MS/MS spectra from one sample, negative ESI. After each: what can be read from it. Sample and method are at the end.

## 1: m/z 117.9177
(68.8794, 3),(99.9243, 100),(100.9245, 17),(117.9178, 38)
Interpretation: Reads as inorganic or metal-containing ion. This scan alone may not settle the call. The spectrum may be mixed. It comes off at 26.2 min. CE 21.5.

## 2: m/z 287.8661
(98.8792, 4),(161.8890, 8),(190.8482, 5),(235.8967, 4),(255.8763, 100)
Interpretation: Reads as inorganic or metal-containing ion. It comes off at 26.2 min. CE 21.5.

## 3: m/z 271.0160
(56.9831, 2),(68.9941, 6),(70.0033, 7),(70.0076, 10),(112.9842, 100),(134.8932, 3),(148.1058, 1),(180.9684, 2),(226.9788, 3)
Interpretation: Reads as inorganic or metal-containing ion. It comes off at 26.2 min. CE 21.5.

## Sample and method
Source: Solanum lycopersicum
MS platform: Thermo Q Exactive Plus Orbitrap
Study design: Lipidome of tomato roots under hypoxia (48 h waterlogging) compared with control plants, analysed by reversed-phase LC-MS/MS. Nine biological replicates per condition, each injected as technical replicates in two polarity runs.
Treatment: hypoxia (48 h waterlogging)
Material: roots
Extract: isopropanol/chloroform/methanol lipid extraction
Method: C30 reversed phase, negative mode
Strain: Moneymaker
Project: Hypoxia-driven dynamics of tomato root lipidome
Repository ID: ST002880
